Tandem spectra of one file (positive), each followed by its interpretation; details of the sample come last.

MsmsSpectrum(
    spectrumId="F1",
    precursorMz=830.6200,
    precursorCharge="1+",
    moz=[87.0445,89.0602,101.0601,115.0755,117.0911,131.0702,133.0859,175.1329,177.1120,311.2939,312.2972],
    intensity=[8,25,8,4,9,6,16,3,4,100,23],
    ann=["C4H7O2+","C4H9O2+","C5H9O2+","C6H11O2+","C6H13O2+","C6H11O3+","","","","C20H39O2+",""]
)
[M+NH4]+ of C42H84O14; probably CCCCCCCCCCCCCCCCCC(=O)OCCOCCOCCOCCOCCOCCOCCOCCOCCOCCOCCOCCO or a near isomer. (p = 0.71). tR 6.4 min.
Ranked candidates for C42H84O14 [M+NH4]+: CCCCCCCCCCCCCCCCCC(=O)OCCOCCOCCOCCOCCOCCOCCOCCOCCOCCOCCOCCO, p=71% | other, p=29%

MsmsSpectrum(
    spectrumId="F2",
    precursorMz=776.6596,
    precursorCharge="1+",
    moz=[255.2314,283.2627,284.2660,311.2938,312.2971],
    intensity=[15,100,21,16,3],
    ann=["C16H31O2+","C18H35O2+","","C20H39O2+",""]
)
Ion formula probably C44H90NO9+. (p = 0.66). tR 6.4 min.
Ranked candidates for C44H86O9 [M+NH4]+: CCCCCCCCCCCCCCCC(=O)OCCOCCOCCOCCOCCOCCOC(=O)CCCCCCCCCCCCCCC, p=45% | other, p=55%

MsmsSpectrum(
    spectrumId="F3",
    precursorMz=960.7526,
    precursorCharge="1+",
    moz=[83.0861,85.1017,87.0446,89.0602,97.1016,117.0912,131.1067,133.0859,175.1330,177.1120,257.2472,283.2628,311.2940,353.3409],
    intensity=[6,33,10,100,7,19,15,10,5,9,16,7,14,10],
    ann=["C6H11+","C6H13+","C4H7O2+","C4H9O2+","C7H13+","C6H13O2+","C7H15O2+","","C9H19O3+","","C16H33O2+","C18H35O2+","C20H39O2+","C23H45O2+"]
)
Ion C50H106NO15+, likely [M+NH4]+ of C50H102O15; structure open. (p = 0.78). tR 6.4 min.
Ranked candidates for C50H102O15 [M+NH4]+: CCCCCCCCCCCCOCCOCCOCCOCCOCCOCCOCCOCCOCCOCCOCCOCCOCCOCCOCCCCCCCCCC (in silico), p=9% | CCCCCCCCCCCOCCOCCOCCOCCOCCOCCOCCOCCOCCOCCOCCOCCOCCOCCOCCCCCCCCCCC, p=3% | other, p=88%

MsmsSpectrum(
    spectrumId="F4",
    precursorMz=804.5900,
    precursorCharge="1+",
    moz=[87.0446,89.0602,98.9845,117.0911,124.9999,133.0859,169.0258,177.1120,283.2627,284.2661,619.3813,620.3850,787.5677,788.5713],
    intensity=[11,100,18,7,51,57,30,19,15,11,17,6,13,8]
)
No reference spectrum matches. Formula: undetermined. Neutral losses: NH3 to 787.5677. Small ions: 89.0602 C4H9O2+, 87.0446 C4H7O2+. tR 6.4 min.

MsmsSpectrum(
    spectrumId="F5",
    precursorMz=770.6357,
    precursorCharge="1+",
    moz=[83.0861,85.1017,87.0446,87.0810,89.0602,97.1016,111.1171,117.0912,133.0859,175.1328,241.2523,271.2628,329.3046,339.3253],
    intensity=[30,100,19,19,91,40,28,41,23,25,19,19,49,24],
    ann=["C6H11+","C6H13+","C4H7O2+","C5H11O+","","C7H13+","C8H15+","C6H13O2+","","C9H19O3+","C16H33O+","C17H35O2+","C20H41O3+","C22H43O2+"]
)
Ion formula probably C41H88NO11+. (p = 0.57). tR 6.4 min.

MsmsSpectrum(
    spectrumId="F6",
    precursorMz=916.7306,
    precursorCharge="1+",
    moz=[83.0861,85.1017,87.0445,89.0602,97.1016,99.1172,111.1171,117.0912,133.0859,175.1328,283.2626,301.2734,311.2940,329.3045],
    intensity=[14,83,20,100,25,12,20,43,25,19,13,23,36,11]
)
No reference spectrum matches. Formula: undetermined. Small ions: 111.1171 C8H15+, 99.1172 C7H15+, 97.1016 C7H13+, 89.0602 C4H9O2+, 87.0445 C4H7O2+, 85.1017 C6H13+, 83.0861 C6H11+. tR 6.4 min.

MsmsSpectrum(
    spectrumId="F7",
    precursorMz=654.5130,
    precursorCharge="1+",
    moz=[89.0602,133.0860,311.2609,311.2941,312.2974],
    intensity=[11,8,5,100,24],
    ann=["","","C19H35O3+","C20H39O2+",""]
)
[M+NH4]+ of C34H68O10; probably CCCCCCCCCCCCCCCCCC(=O)OCCOCCOCCOCCOCCOCCOCCOCCO or a near isomer. Likely class: Fatty Acyls. (p = 0.73). tR 6.5 min.
Ranked candidates for C34H68O10 [M+NH4]+: CCCCCCCCCCCCCCCCCC(=O)OCCOCCOCCOCCOCCOCCOCCOCCO, p=73% | other, p=27%

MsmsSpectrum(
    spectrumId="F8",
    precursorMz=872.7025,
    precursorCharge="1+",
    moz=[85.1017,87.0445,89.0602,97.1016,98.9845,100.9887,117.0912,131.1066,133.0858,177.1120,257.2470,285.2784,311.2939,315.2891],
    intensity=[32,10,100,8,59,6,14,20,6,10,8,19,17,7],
    ann=["C6H13+","C4H7O2+","","C7H13+","","","C6H13O2+","C7H15O2+","","","C16H33O2+","C18H37O2+","C20H39O2+","C19H39O3+"]
)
Ion C46H98NO13+, likely [M+NH4]+ of C46H94O13; structure open. (p = 0.74). tR 6.5 min.
Ranked candidates for C46H94O13 [M+NH4]+: CCCCCCCCCCCCCCCCOCCOCCOCCOCCOCCOCCOCCOCCOCCOCCOCCOCCOCCCCCC, p=8% | CCCCCCCCCCCCCCCCOCC(C)OCC(C)OCC(C)OCC(C)OCC(C)OCC(C)OCCOCCOCCOCCOCCOCCO (in silico), p=4% | other, p=88%

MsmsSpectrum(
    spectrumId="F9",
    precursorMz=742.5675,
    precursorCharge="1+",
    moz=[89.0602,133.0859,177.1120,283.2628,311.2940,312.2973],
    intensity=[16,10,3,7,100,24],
    ann=["C4H9O2+","","","C18H35O2+","C20H39O2+",""]
)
[M+NH4]+ of C38H76O12; a weak lead is CCCCCCCCCCCCCCCCCC(=O)OCCOCCOCCOCCOCCOCCOCCOCCOCCOCCO or something close to it. Likely class: Fatty Acyls. (p = 0.69). tR 6.5 min.
Ranked candidates for C38H76O12 [M+NH4]+: CCCCCCCCCCCCCCCCCC(=O)OCCOCCOCCOCCOCCOCCOCCOCCOCCOCCO, p=69% | other, p=31%

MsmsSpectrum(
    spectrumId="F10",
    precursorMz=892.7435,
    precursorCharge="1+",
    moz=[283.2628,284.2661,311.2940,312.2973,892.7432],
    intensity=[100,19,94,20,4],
    ann=["C18H35O2+","","C20H39O2+","","precursor"]
)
[M+NH4]+ of C50H98O11; probably CCCCCCCCCCCCCCCCCC(=O)OCCOCCOCCOCCOCCOCCOCCOCCOC(=O)CCCCCCCCCCCCCCC or a near isomer. (p = 0.75). tR 6.6 min.
Ranked candidates for C50H98O11 [M+NH4]+: CCCCCCCCCCCCCCCCCC(=O)OCCOCCOCCOCCOCCOCCOCCOCCOC(=O)CCCCCCCCCCCCCCC, p=75% | other, p=25%

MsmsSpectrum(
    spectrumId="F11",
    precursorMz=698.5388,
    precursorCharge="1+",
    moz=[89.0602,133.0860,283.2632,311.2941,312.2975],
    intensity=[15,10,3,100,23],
    ann=["C4H9O2+","","","C20H39O2+",""]
)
[M+NH4]+ of C36H72O11; probably CCCCCCCCCCCCCCCCCC(=O)OCCOCCOCCOCCOCCOCCOCCOCCOCCO or a near isomer. Likely class: Fatty Acyls. (p = 0.74). tR 6.6 min.
Ranked candidates for C36H72O11 [M+NH4]+: CCCCCCCCCCCCCCCCCC(=O)OCCOCCOCCOCCOCCOCCOCCOCCOCCO, p=74% | other, p=26%

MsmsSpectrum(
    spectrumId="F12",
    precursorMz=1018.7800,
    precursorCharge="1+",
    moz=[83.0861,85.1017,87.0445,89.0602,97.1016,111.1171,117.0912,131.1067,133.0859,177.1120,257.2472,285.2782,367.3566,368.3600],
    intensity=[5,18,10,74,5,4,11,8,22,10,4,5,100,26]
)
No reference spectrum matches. Formula: undetermined. Small ions: 97.1016 C7H13+, 89.0602 C4H9O2+, 87.0445 C4H7O2+, 85.1017 C6H13+. tR 6.6 min.

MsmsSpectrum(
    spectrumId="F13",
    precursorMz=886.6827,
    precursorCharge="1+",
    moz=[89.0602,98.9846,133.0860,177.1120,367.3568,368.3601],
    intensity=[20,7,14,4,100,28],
    ann=["C4H9O2+","","","","C24H47O2+",""]
)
Ion C46H96NO14+, likely [M+NH4]+ of C46H92O14; structure open. (p = 0.89). tR 6.6 min.
Ranked candidates for C46H92O14 [M+NH4]+: CCCCCCCCCCCCCCCCCCCCCC(=O)OCCOCCOCCOCCOCCOCCOCCOCCOCCOCCOCCOCCO (in silico), p=19% | other, p=81%

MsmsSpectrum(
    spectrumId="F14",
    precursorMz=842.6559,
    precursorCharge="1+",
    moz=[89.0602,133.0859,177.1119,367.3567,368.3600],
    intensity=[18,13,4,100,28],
    ann=["","","","C24H47O2+",""]
)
Ion C44H92NO13+, likely [M+NH4]+ of C44H88O13; structure open. (p = 0.71). tR 6.6 min.

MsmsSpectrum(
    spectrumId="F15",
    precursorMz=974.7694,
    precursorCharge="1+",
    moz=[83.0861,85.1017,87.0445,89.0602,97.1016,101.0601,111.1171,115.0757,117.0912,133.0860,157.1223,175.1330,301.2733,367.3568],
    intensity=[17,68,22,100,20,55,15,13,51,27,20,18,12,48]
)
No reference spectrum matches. Formula: undetermined. Small ions: 111.1171 C8H15+, 97.1016 C7H13+, 89.0602 C4H9O2+, 87.0445 C4H7O2+, 85.1017 C6H13+, 83.0861 C6H11+. tR 6.6 min.

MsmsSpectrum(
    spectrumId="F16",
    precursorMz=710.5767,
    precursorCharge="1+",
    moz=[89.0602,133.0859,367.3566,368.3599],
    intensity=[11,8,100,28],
    ann=["","","C24H47O2+",""]
)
[M+NH4]+ of C38H76O10; a weak lead is CCCCCCCCCCCCCCCCCCCCCC(=O)OCCOCCOCCOCCOCCOCCOCCOCCO or something close to it. (p = 0.70). tR 6.6 min.
Ranked candidates for C38H76O10 [M+NH4]+: CCCCCCCCCCCCCCCCCCCCCC(=O)OCCOCCOCCOCCOCCOCCOCCOCCO, p=70% | other, p=30%

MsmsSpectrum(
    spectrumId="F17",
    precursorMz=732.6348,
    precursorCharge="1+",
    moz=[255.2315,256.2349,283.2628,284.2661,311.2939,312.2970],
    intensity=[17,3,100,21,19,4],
    ann=["C16H31O2+","","C18H35O2+","","C20H39O2+",""]
)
Ion formula probably C42H86NO8+. (p = 0.66). tR 6.6 min.
Ranked candidates for C42H82O8 [M+NH4]+: CCCCCCCCCCCCCCCC(=O)OCCOCCOCCOCCOCCOC(=O)CCCCCCCCCCCCCCC, p=30% | CCCCCCCCCCCCCCCCCC(=O)OCCOCCOCCOCCOCCOC(=O)CCCCCCCCCCCCC (in silico), p=3% | other, p=67%

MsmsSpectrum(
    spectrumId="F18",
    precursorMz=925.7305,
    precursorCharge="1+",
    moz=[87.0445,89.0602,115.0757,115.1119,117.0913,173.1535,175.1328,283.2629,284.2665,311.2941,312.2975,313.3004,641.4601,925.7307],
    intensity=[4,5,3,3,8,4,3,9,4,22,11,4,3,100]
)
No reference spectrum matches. Formula: undetermined. Small ions: 89.0602 C4H9O2+, 87.0445 C4H7O2+. tR 6.7 min.

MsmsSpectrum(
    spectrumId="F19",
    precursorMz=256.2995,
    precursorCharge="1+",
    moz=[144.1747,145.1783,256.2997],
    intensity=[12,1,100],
    ann=["C9H22N+","","precursor"]
)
Composition C17H38N+; not identified further. (p = 1.00). tR 6.7 min.

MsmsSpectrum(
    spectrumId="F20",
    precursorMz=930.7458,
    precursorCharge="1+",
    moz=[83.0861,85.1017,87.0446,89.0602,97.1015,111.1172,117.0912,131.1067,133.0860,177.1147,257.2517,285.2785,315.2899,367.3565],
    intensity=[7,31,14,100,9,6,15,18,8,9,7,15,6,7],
    ann=["C6H11+","C6H13+","C4H7O2+","","C7H13+","C8H15+","C6H13O2+","C7H15O2+","","","","C18H37O2+","C19H39O3+","C24H47O2+"]
)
Ion formula probably C49H104NO14+. (p = 0.81). tR 6.7 min.

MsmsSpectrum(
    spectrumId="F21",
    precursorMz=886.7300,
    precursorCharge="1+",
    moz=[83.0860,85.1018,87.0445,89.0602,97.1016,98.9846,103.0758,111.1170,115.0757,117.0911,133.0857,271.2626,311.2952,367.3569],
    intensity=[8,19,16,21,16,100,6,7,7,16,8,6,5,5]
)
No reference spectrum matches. Formula: undetermined. Small ions: 111.1170 C8H15+, 97.1016 C7H13+, 89.0602 C4H9O2+, 87.0445 C4H7O2+, 85.1018 C6H13+, 83.0860 C6H11+. tR 6.8 min.

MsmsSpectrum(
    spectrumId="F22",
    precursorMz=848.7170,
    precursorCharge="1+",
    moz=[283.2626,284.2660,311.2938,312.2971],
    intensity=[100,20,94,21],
    ann=["C18H35O2+","","C20H39O2+",""]
)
[M+NH4]+ of C48H94O10; probably CCCCCCCCCCCCCCCCCC(=O)OCCOCCOCCOCCOCCOCCOCCOC(=O)CCCCCCCCCCCCCCC or a near isomer. (p = 0.75). tR 6.9 min.
Ranked candidates for C48H94O10 [M+NH4]+: CCCCCCCCCCCCCCCCCC(=O)OCCOCCOCCOCCOCCOCCOCCOC(=O)CCCCCCCCCCCCCCC, p=75% | other, p=25%

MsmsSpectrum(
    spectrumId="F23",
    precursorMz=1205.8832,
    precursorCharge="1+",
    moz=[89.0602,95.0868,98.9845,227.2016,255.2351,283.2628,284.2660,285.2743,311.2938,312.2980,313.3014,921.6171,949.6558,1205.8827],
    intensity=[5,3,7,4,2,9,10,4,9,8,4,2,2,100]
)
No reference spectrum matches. Formula: undetermined. Small ions: 95.0868 C7H11+, 89.0602 C4H9O2+. tR 7.0 min.

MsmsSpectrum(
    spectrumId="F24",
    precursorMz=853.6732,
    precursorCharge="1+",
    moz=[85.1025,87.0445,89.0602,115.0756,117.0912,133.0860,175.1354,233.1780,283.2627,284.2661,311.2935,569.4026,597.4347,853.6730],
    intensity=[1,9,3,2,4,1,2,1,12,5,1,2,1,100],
    ann=["C6H13+","C4H7O2+","","C6H11O2+","C6H13O2+","","","","C18H35O2+","","C20H39O2+","C30H58NaO8+","C32H62NaO8+","precursor"]
)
[M+Na]+ of C48H94O10; a weak lead is CCCCCCCCCCCCCCCCCC(=O)OCCOCCOCCOCCOCCOCCOCCOC(=O)CCCCCCCCCCCCCCC or something close to it. (p = 0.63). tR 7.0 min.
Ranked candidates for C48H94O10 [M+Na]+: CCCCCCCCCCCCCCCCCC(=O)OCCOCCOCCOCCOCCOCCOCCOC(=O)CCCCCCCCCCCCCCC, p=63% | other, p=37%

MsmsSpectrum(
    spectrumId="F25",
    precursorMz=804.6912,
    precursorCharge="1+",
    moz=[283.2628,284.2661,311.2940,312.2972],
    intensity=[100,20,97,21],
    ann=["C18H35O2+","","C20H39O2+",""]
)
[M+NH4]+ of C46H90O9; probably CCCCCCCCCCCCCCCCCC(=O)OCCOCCOCCOCCOCCOCCOC(=O)CCCCCCCCCCCCCCC or a near isomer. (p = 0.73). tR 7.1 min.
Ranked candidates for C46H90O9 [M+NH4]+: CCCCCCCCCCCCCCCCCC(=O)OCCOCCOCCOCCOCCOCCOC(=O)CCCCCCCCCCCCCCC, p=73% | other, p=27%

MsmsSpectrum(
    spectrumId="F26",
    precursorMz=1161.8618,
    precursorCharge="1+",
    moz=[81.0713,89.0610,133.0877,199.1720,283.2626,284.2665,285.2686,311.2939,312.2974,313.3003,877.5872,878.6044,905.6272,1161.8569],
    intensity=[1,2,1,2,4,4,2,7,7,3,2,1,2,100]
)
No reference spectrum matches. Formula: undetermined. Small ions: 89.0610 C4H9O2+, 81.0713 C6H9+. tR 7.1 min.

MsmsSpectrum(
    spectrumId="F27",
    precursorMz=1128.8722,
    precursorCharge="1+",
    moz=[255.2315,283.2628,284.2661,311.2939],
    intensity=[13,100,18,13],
    ann=["C16H31O2+","C18H35O2+","","C20H39O2+"]
)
Ion formula probably C60H122NO17+. (p = 0.50). tR 7.1 min.
Ranked candidates for C60H118O17 [M+NH4]+: CCCCCCCCCCCCCCCC(=O)OCCOCCOCCOCCOCCOCCOCCOCCOCCOCCOCCOCCOCCOCCOC(=O)CCCCCCCCCCCCCCC (in silico), p=14% | other, p=86%

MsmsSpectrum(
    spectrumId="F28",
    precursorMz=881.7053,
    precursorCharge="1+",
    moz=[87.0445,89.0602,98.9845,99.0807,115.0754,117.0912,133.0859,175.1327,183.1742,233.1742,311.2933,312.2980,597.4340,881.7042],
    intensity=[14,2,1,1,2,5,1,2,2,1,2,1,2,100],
    ann=["C4H7O2+","","","C6H11O+","C6H11O2+","C6H13O2+","","C9H19O3+","C12H23O+","C12H25O4+","C20H39O2+","","C32H62NaO8+","precursor"]
)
Ion C50H98NaO10+, likely [M+Na]+ of C50H98O10; structure open. (p = 0.71). tR 7.2 min.
Ranked candidates for C50H98O10 [M+Na]+: CCCCCCCCCCCCCCCCCC(=O)OCCOCCOCCOCCOCCOCCOCCOC(=O)CCCCCCCCCCCCCCCCC, p=45% | CCCCCCCCCCCCCCCCCC(=O)OCC(COCCOCCOCCOCCOCCOC)OC(=O)CCCCCCCCCCCCCCCCC, p=4% | other, p=51%

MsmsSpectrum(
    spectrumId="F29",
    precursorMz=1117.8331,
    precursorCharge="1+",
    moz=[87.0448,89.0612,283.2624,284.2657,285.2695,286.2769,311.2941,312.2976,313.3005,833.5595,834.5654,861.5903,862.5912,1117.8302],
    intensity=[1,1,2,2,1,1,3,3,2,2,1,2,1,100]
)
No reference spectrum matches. Formula: undetermined. Small ions: 89.0612 C4H9O2+, 87.0448 C4H7O2+. tR 7.2 min.

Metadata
Organism or sample type: Homo sapiens
Acquired on: Q Exactive
Preparation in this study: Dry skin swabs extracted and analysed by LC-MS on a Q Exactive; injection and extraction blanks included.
Material: skin swab, left hip (dry swab)
Time: 6 days since placement
Clinical group: post rupture
Data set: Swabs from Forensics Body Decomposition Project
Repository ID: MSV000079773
